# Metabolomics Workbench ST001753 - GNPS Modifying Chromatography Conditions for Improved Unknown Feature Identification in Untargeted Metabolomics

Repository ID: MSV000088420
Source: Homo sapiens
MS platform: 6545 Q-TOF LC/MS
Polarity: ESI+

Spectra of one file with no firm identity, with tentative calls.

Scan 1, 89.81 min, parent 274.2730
274.274	100	C16H36NO2+ (precursor)
88.075	12	C4H10NO+
43.055	12	C3H7+
106.085	6
256.259	5
149.023	5
73.029	4	C3H5O2+
42.033	3	C2H4N+
102.092	3
72.042	2
Call: [M+H]+ of C16H35NO2; a weak lead is Lauryldiethanolamine, CCCCCCCCCCCCN(CCO)CCO or something close to it.
Possible structures (probability): Lauryldiethanolamine, CCCCCCCCCCCCN(CCO)CCO as [M+H]+ (61%) | Palmitic acid, CCCCCCCCCCCCCCCC(=O)O as [M+NH4]+ (32%) | other (7%)

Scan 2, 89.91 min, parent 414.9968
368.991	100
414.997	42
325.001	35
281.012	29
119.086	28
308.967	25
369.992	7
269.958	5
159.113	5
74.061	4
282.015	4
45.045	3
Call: Neutral losses: CH2O2 to 368.991. Low-mass fragments fit 119.086 C9H11+.

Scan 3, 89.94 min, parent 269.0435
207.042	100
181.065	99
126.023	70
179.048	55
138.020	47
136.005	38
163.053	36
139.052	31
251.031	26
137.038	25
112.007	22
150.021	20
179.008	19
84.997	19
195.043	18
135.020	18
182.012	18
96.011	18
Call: Best ion formula, uncertain: C15H9O5+. Some main peaks are unassigned, so the spectrum may be mixed.

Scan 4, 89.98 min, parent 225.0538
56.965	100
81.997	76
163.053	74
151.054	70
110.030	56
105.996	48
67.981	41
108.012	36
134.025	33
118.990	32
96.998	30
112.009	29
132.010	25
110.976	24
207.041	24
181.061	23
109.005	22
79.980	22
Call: Reads as calcium adduct ion (CaC8H13N2O3+).

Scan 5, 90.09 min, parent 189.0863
56.050	100	C3H6N+
102.055	95	C4H8NO2+
74.060	12	C3H8NO+
44.050	9	C2H6N+
130.075	7
42.034	4
58.064	4
Call: Ion C7H13N2O4+, likely [M+H]+ of C7H12N2O4; structure open.
Possible structures for C7H12N2O4 [M+H]+ (probability): 2-[3-(carboxymethyl)imidazolidin-1-yl]acetic acid, O=C(O)CN1CCN(CC(=O)O)C1 (28%) | other (72%)

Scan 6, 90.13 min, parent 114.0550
56.050	100	C3H6N+
59.013	21	C2H3O2+
58.030	16	C2H4NO+
86.060	15	C4H8NO+
54.034	5	C3H4N+
55.017	3
58.060	3
Call: Ion C5H8NO2+, likely [M+H]+ of C5H7NO2; structure open.
Possible structures for C5H7NO2 [M+H]+ (probability): N-Methylsuccinimide, CN1C(=O)CCC1=O (34%) | 2-ethylidene-1,3-oxazolidin-4-one, CC=C1NC(=O)CO1 (3%) | other (63%)

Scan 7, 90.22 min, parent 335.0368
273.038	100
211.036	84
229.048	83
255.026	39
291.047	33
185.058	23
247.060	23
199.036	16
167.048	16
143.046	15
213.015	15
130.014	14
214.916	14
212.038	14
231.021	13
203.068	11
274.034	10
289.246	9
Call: Neutral losses: CO2 to 291.047.

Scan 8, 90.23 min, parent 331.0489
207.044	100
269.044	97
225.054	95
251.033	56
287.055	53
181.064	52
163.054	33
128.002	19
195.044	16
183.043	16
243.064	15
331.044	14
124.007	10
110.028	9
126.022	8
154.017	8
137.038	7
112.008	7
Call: Ranked ion formulas (unconfirmed): C14H11N4O4S+ (87% of fragment height).

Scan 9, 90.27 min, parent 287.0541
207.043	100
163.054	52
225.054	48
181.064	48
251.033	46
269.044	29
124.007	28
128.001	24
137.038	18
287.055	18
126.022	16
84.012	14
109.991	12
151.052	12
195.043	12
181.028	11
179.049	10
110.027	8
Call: Neutral losses: H2O to 269.044, 2 H2O to 251.033. Ranked ion formulas (unconfirmed): C7H15N2O8S+ (92% of fragment height).

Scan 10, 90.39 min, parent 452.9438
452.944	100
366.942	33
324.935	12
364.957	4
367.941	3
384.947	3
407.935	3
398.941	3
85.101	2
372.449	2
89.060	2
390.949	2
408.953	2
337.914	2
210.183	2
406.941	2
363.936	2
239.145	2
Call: Reads as inorganic or metal-containing ion.

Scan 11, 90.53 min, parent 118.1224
59.073	100
58.066	87	C3H8N+
44.050	23	C2H6N+
100.112	19	C6H14N+
72.081	10	C4H10N+
45.034	9	C2H5O+
118.122	8	C6H16NO+ (precursor)
74.097	7	C4H12N+
46.065	6	C2H8N+
Call: Likely N,N-Diethylethanolamine, CCN(CC)CCO (C6H15NO, [M+H]+).
Possible structures for C6H15NO [M+H]+ (probability): N,N-Diethylethanolamine, CCN(CC)CCO (80%) | other (20%)

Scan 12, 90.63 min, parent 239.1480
45.034	100	C2H5O+
89.060	46	C4H9O2+
133.085	26	C6H13O3+
55.054	14	C4H7+
40.971	4
95.007	3
Call: [M+H]+ of C10H22O6; best candidate, uncertain: pentaethylene glycol, OCCOCCOCCOCCOCCO. Class: Organooxygen compounds.
Possible structures for C10H22O6 [M+H]+ (probability): pentaethylene glycol, OCCOCCOCCOCCOCCO (65%) | other (35%)

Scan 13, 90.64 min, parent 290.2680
242.247	100	C15H32NO+
290.269	98	C16H36NO3+ (precursor)
57.070	56	C4H9+
56.050	22	C3H6N+
58.067	20
43.053	18	C3H7+
168.110	16
118.084	13
262.933	13
74.060	12	C3H8NO+
165.875	10
169.086	9
122.084	7
243.036	3
Call: [M+H]+ of C16H35NO3; a weak lead is N,N-bis(2-hydroxyethyl)dodecan-1-amine oxide, CCCCCCCCCCCC[N+]([O-])(CCO)CCO or something close to it. Class: Organonitrogen compounds.
Possible structures for C16H35NO3 [M+H]+ (probability): N,N-bis(2-hydroxyethyl)dodecan-1-amine oxide, CCCCCCCCCCCC[N+]([O-])(CCO)CCO (64%) | other (36%)

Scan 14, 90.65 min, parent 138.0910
138.092	100	C8H12NO+ (precursor)
121.089	69	C8H11N+•
82.979	19
77.039	13	C6H5+
106.063	7
92.046	7
78.984	7
95.074	5
108.078	4
120.078	3
Call: The ion is C8H12NO+. A better scan would help confirm this.
Possible structures (probability): 2,4,6-Trimethylpyridine 1-oxide, Cc1cc(C)[n+]([O-])c(C)c1 as [M+H]+ (15%) | 1-hydroxy-3,4,5-trimethylpyridin-1-ium, Cc1c[n+](O)cc(C)c1C as [M]+ (8%) | 1-hydroxy-2,3,4-trimethylpyridin-1-ium, Cc1cc[n+](O)c(C)c1C as [M]+ (8%) | 1-hydroxy-2,3,6-trimethylpyridin-1-ium, Cc1ccc(C)[n+](O)c1C as [M]+ (8%) | 2,4,5-trimethyl-1-oxidopyridin-1-ium, Cc1cc(C)[n+]([O-])cc1C as [M+H]+ (4%) | other (57%)

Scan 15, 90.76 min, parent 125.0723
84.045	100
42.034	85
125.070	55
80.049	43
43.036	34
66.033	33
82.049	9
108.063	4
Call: Low-mass fragments fit 84.045 C4H6NO+, 80.049 C5H6N+, 66.033 C4H4N+, 42.034 C2H4N+. Possible markers: 84.045 (glutamate or glutamine fragment).

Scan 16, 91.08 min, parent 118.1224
59.073	100
58.066	65	C3H8N+
44.050	27	C2H6N+
72.081	20	C4H10N+
100.112	12	C6H14N+
45.034	11	C2H5O+
118.122	8	C6H16NO+ (precursor)
74.097	8	C4H12N+
Call: Likely N,N-Diethylethanolamine, CCN(CC)CCO (C6H15NO, [M+H]+).
Possible structures for C6H15NO [M+H]+ (probability): N,N-Diethylethanolamine, CCN(CC)CCO (80%) | other (20%)

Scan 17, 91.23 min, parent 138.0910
138.091	100	C8H12NO+ (precursor)
121.089	62	C8H11N+•
95.072	22
53.038	15	C4H5+
120.080	13
123.064	10
110.093	9
69.070	9	C5H9+
125.127	7
92.048	6
94.064	5	C6H8N+
93.068	4
Call: The ion is C8H12NO+. A better scan would help confirm this.
Possible structures for C8H12NO [M]+ (probability): 1-hydroxy-3,4,5-trimethylpyridin-1-ium, Cc1c[n+](O)cc(C)c1C (9%) | 1-hydroxy-2,4,6-trimethylpyridin-1-ium, Cc1cc(C)[n+](O)c(C)c1 (6%) | CCc1ccc(C)[n+](O)c1 (in silico) (5%) | 1-hydroxy-2,3,6-trimethylpyridin-1-ium, Cc1ccc(C)[n+](O)c1C (4%) | 1-hydroxy-2,3,4-trimethylpyridin-1-ium, Cc1cc[n+](O)c(C)c1C (3%) | other (73%)

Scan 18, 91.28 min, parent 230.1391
230.140	100	C12H16N5+ (precursor)
124.087	61	C6H10N3+
156.891	36
82.064	27	C5H8N+
66.033	20	C4H4N+
107.058	19
148.084	14
189.112	9	C10H13N4+
213.112	7
149.112	5
Call: Best ion formula, uncertain: C12H16N5+. The call may need more than this one scan.

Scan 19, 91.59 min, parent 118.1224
59.073	100
58.065	66	C3H8N+
100.112	14	C6H14N+
72.081	12	C4H10N+
44.050	12	C2H6N+
45.034	12	C2H5O+
74.096	6	C4H12N+
118.121	6
Call: Likely N,N-Diethylethanolamine, CCN(CC)CCO (C6H15NO, [M+H]+). Class: Organonitrogen compounds.
Possible structures for C6H15NO [M+H]+ (probability): N,N-Diethylethanolamine, CCN(CC)CCO (80%) | other (20%)

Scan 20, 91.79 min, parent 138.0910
138.090	100	C8H12NO+ (precursor)
121.088	48	C8H11N+•
80.049	15	C5H6N+
93.071	14	C7H9+
77.034	7
94.064	7
67.053	6
96.078	6
106.063	3
108.078	2
121.117	2
Call: The ion is C8H12NO+. A better scan would help confirm this.
Possible structures (probability): 2,4,6-Trimethylpyridine 1-oxide, Cc1cc(C)[n+]([O-])c(C)c1 as [M+H]+ (7%) | 1-hydroxy-2,4,5-trimethylpyridin-1-ium, Cc1cc(C)[n+](O)cc1C as [M]+ (4%) | 1-hydroxy-2,3,6-trimethylpyridin-1-ium, Cc1ccc(C)[n+](O)c1C as [M]+ (3%) | other (86%)

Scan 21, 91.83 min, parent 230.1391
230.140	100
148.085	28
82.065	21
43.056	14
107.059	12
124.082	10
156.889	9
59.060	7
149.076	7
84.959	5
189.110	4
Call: Best ion formula, uncertain: C12H16N5+. The call may need more than this one scan.

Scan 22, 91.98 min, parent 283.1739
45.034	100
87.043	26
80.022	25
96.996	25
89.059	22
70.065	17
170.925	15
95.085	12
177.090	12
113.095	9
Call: Low-mass fragments fit 95.085 C7H11+, 89.059 C4H9O2+, 87.043 C4H7O2+, 70.065 C4H8N+, 45.034 C2H5O+. Possible markers: 89.059 (polyethylene glycol unit), 70.065 (proline immonium).

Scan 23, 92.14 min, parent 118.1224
59.073	100
58.066	89	C3H8N+
72.081	20	C4H10N+
44.050	18	C2H6N+
100.112	14	C6H14N+
118.122	11	C6H16NO+ (precursor)
45.034	6	C2H5O+
74.096	6	C4H12N+
Call: Likely N,N-Diethylethanolamine, CCN(CC)CCO (C6H15NO, [M+H]+).
Possible structures for C6H15NO [M+H]+ (probability): N,N-Diethylethanolamine, CCN(CC)CCO (80%) | other (20%)

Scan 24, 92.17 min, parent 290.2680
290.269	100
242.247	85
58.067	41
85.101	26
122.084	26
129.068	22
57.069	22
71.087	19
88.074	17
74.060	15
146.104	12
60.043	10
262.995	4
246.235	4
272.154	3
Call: The ion is C16H36NO3+.

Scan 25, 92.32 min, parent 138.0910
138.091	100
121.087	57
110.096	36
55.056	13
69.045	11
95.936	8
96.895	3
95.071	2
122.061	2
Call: Best ion formula, uncertain: C8H12NO+. The call may need more than this one scan.
